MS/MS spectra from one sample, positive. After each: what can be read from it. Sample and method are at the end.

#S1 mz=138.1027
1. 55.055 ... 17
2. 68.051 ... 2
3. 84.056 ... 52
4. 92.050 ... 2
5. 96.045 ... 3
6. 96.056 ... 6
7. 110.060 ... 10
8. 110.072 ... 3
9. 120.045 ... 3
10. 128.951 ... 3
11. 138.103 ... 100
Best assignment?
Ion C7H12N3+, likely [M+H]+ of C7H11N3; structure open. Collision energy 27.5.
Peaks: 138.103 precursor; 110.072 C5H8N3+ loss of C2H4; 96.056 C4H6N3+ loss of C3H6; 92.050 C6H6N+ loss of CH6N2; 84.056 C3H6N3+ loss of C4H6; 55.055 C4H7+ loss of C3H5N3

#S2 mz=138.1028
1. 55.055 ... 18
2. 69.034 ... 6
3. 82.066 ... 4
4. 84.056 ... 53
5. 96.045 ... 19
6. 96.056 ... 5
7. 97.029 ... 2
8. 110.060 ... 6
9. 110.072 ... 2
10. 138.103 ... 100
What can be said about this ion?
Ion C7H12N3+, likely [M+H]+ of C7H11N3; structure open. Collision energy 27.5.
Peaks: 138.103 precursor; 110.072 C5H8N3+ loss of C2H4; 96.056 C4H6N3+ loss of C3H6; 84.056 C3H6N3+ loss of C4H6; 82.066 C5H8N+ loss of C2H4N2; 55.055 C4H7+ loss of C3H5N3

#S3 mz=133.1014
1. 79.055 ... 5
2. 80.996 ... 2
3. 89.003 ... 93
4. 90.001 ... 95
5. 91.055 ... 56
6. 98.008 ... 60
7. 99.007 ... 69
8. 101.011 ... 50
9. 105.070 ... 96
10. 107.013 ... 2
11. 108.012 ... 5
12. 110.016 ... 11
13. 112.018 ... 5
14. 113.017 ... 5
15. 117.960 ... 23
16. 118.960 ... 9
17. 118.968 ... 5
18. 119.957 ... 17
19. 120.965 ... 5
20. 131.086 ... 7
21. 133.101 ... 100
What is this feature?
Ion formula C10H13+; adduct and structure open. Much of the strong signal is not assigned to this ion. Collision energy 27.5.

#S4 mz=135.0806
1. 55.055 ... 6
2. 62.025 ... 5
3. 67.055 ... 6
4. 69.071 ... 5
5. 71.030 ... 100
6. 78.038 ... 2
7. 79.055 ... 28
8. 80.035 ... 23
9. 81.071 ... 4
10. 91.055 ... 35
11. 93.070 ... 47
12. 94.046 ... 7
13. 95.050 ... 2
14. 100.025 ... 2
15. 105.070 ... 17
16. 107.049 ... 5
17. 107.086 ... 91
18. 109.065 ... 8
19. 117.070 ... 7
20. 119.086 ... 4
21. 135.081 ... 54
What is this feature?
Ion formula C9H11O+; adduct and structure open. Collision energy 27.5.
Peaks: 135.081 precursor; 117.070 C9H9+ loss of H2O; 109.065 C7H9O+ loss of C2H2; 107.086 C8H11+ loss of CO; 107.049 C7H7O+ loss of C2H4; 105.070 C8H9+ loss of CH2O; 93.070 C7H9+ loss of C2H2O; 91.055 C7H7+ loss of C2H4O; 81.071 C6H9+ loss of C3H2O; 79.055 C6H7+ loss of C3H4O; 69.071 C5H9+ loss of C4H2O; 67.055 C5H7+ loss of C4H4O; 55.055 C4H7+ loss of C5H4O
Chance of each structure for C9H10O [M+H]+: Cinnamic alcohol, OCC=Cc1ccccc1, p=0.09; 2-Phenylpropanal, CC(C=O)c1ccccc1, p=0.05; something else, p=0.86

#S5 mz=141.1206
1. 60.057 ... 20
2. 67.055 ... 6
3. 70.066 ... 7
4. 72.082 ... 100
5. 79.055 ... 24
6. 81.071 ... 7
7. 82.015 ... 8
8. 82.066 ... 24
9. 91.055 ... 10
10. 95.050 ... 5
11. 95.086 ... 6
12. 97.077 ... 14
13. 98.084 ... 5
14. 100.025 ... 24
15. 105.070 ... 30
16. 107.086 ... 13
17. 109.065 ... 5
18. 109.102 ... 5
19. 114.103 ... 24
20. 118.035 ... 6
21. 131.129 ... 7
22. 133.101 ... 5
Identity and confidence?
No formula scored well. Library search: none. Collision energy 27.5.

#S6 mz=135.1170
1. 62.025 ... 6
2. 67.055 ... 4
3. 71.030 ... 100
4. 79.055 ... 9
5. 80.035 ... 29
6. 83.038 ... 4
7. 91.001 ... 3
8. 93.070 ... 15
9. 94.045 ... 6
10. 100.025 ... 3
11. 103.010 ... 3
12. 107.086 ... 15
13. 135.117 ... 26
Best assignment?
Ion formula C10H15+; adduct and structure open. Much of the strong signal is not assigned to this ion. Collision energy 27.5.

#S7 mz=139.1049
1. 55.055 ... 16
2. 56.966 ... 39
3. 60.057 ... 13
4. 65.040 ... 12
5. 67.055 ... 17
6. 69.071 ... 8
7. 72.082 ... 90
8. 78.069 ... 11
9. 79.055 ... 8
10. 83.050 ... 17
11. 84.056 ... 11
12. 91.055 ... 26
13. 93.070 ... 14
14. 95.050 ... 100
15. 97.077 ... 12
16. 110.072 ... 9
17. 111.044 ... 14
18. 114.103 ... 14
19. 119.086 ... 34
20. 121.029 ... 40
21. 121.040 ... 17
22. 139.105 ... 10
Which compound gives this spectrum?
No formula scored well. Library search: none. Collision energy 27.5.

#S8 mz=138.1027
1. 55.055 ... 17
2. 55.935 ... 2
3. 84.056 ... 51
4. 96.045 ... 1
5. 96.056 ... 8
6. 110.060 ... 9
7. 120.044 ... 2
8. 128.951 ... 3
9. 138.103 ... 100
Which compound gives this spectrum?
Ion C7H12N3+, likely [M+H]+ of C7H11N3; structure open. Collision energy 27.5.
Peaks: 138.103 precursor; 96.056 C4H6N3+ loss of C3H6; 84.056 C3H6N3+ loss of C4H6; 55.055 C4H7+ loss of C3H5N3

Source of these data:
Species named by the depositors: Selaginella moellendorffii
Acquired on: Q Exactive
Study: Reference metabolome of Selaginella moellendorffii, several tissues, redundant spectra removed
